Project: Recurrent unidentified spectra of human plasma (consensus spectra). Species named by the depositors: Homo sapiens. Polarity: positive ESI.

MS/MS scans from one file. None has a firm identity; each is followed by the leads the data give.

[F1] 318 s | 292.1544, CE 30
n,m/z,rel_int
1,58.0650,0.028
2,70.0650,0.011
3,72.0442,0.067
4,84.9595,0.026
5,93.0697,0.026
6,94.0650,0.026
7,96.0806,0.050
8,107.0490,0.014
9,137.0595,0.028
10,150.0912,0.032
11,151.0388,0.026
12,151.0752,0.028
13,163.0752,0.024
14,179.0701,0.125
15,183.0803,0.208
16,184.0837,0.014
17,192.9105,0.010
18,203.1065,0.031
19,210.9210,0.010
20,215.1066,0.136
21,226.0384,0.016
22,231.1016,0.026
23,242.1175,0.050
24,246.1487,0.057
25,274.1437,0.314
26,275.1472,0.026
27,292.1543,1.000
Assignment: Likely formula C16H21NO4 ([M+H]+, ion C16H22NO4+). (p = 0.85).
Annotated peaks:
m/z 58.0650 C3H8N+
m/z 72.0442 C3H6NO+
m/z 93.0697 C7H9+
m/z 94.0650 C6H8N+
m/z 96.0806 C6H10N+
m/z 107.0490 C7H7O+
m/z 137.0595 C8H9O2+
m/z 150.0912 C9H12NO+
m/z 151.0388 C8H7O3+
m/z 151.0752 C9H11O2+
m/z 163.0752 C10H11O2+
m/z 179.0701 C10H11O3+
m/z 183.0803 C13H11O+
m/z 203.1065 C13H15O2+
m/z 215.1066 C14H15O2+
m/z 231.1016 C14H15O3+
m/z 242.1175 C15H16NO2+
m/z 246.1487 C15H20NO2+
m/z 274.1437 C16H20NO3+
m/z 292.1543 precursor

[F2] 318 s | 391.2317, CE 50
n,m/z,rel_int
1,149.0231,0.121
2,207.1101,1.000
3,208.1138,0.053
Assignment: Tentative composition C18H32N4NaO4+. (p = 0.82).
Annotated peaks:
m/z 149.0231 C8H5O3+
m/z 207.1101 C9H16N2NaO2+

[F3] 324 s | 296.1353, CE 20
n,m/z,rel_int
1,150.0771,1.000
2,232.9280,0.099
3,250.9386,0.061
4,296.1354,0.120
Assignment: Tentative composition C12H18N5O4+. Possibly formed in the source. (p = 0.66).
Annotated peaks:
m/z 150.0771 C6H8N5+
m/z 296.1354 precursor

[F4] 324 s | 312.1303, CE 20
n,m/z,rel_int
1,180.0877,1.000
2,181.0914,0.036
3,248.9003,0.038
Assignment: Likely formula C12H17N5O5 ([M+H]+, ion C12H18N5O5+). This scan alone may not settle the call. (p = 0.80).
Annotated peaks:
m/z 180.0877 C7H10N5O+
Ranked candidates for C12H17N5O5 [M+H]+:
N2,N2-Dimethylguanosine, CN(C)c1nc2c(ncn2C2OC(CO)C(O)C2O)c(=O)[nH]1, p=23%
CCNc1nc2c(=O)[nH]cnc2n1C1OC(CO)C(O)C1O, p=3%
not listed, p=74%

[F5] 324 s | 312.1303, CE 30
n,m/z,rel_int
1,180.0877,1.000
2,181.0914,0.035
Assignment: Tentatively N2,N2-Dimethylguanosine, CN(C)c1nc2c(ncn2C2OC(CO)C(O)C2O)c(=O)[nH]1 or a related isomer (C12H17N5O5, [M+H]+). (p = 0.52).
Annotated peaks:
m/z 180.0877 C7H10N5O+
Ranked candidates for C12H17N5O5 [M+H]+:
N2,N2-Dimethylguanosine, CN(C)c1nc2c(ncn2C2OC(CO)C(O)C2O)c(=O)[nH]1, p=28%
CCNc1nc2c(=O)[nH]cnc2n1C1OC(CO)C(O)C1O, p=4%
not listed, p=68%

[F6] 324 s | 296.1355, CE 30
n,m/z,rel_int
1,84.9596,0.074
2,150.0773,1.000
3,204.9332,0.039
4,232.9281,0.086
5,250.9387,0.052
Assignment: Tentative composition C12H18N5O4+. Possibly formed in the source. (p = 0.66).
Annotated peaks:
m/z 150.0773 C6H8N5+

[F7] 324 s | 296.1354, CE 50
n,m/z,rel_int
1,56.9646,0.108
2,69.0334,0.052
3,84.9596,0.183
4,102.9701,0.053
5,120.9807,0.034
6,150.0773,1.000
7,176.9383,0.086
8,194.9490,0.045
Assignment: Tentative composition C12H18N5O4+. Possibly formed in the source. (p = 0.73).
Annotated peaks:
m/z 69.0334 C4H5O+
m/z 150.0773 C6H8N5+

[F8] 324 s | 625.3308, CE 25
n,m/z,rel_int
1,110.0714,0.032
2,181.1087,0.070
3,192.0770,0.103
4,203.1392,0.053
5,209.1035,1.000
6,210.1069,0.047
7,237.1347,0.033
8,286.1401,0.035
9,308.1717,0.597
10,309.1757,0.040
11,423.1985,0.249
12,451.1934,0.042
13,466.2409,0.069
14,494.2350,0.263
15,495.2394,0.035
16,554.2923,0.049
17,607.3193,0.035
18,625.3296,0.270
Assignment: Tentatively CCC(C)C(NC(=O)C(CC(=O)O)NC(=O)C(NC(=O)C(C)NC(=O)C(Cc1cnc[nH]1)NC(=O)C(C)N)C(C)C)C(=O)O or a related isomer (C27H44N8O9, [M+H]+). Class: Polypeptides. (p = 0.52).
Annotated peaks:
m/z 181.1087 C8H13N4O+
m/z 192.0770 C9H10N3O2+
m/z 203.1392 C9H19N2O3+
m/z 209.1035 C9H13N4O2+
m/z 308.1717 C14H22N5O3+
m/z 423.1985 C18H27N6O6+
m/z 451.1934 C19H27N6O7+
m/z 466.2409 C20H32N7O6+
m/z 494.2350 C21H32N7O7+
m/z 554.2923 C24H40N7O8+
m/z 625.3296 precursor

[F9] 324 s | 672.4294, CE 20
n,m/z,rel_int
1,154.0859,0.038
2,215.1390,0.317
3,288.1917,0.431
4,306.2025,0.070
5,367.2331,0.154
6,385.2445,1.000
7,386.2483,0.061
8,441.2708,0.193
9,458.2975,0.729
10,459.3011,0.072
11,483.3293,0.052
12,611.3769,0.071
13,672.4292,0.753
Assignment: Tentative composition C31H58N7O9+. (p = 0.63).
Annotated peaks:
m/z 215.1390 C10H19N2O3+
m/z 288.1917 C13H26N3O4+
m/z 306.2025 C13H28N3O5+
m/z 385.2445 C18H33N4O5+
m/z 441.2708 C21H37N4O6+
m/z 458.2975 C21H40N5O6+
m/z 483.3293 C23H43N6O5+
m/z 611.3769 C29H51N6O8+
m/z 672.4292 precursor

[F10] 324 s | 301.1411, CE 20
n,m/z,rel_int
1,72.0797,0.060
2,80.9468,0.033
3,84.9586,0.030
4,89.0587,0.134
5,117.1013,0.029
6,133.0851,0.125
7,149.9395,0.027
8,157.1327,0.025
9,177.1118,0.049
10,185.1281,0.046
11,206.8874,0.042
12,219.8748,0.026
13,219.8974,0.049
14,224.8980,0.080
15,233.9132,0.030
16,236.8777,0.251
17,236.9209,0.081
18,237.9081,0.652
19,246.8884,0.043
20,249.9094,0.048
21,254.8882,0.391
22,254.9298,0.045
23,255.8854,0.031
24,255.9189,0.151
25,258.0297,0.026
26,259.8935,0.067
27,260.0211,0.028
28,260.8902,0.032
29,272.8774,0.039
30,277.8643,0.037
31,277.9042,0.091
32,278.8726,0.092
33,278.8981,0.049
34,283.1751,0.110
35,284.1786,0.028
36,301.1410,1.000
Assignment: Tentative composition C16H22NaO4+. This scan alone may not settle the call. Much of the strong signal is not assigned to this ion.

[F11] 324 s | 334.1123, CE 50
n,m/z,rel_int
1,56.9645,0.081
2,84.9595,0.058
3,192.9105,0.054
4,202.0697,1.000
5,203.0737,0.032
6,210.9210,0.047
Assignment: Likely formula C12H17N5O5 ([M+Na]+, ion C12H17N5NaO5+). Another ion of the same compound would help confirm this. (p = 0.80).
Annotated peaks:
m/z 202.0697 C7H9N5NaO+

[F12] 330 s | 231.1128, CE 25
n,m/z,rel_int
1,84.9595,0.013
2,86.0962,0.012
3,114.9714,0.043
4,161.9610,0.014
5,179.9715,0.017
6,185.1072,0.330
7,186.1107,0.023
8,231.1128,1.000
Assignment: Tentative composition C13H15N2O2+. (p = 0.66).
Annotated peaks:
m/z 185.1072 C12H13N2+
m/z 231.1128 precursor

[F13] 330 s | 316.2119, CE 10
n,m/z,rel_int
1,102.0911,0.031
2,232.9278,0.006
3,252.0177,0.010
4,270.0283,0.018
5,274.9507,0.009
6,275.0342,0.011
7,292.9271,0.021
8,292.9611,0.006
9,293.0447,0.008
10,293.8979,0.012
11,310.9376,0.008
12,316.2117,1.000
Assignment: The ion is C16H30NO5+. This scan alone may not settle the call.

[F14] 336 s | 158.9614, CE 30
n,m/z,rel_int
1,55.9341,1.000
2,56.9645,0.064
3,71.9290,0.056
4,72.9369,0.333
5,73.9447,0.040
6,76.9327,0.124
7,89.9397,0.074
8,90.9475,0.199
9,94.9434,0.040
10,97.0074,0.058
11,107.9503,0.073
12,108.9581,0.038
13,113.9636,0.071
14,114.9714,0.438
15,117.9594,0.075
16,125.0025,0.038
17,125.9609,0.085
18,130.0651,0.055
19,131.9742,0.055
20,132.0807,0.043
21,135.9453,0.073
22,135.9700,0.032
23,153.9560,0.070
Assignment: Likely inorganic or metal-containing ion. (p = 0.80)

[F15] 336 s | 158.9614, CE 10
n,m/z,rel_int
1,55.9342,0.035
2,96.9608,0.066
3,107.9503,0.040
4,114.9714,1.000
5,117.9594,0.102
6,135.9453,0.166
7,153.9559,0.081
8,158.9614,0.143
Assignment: Likely inorganic or metal-containing ion. (p = 0.80)
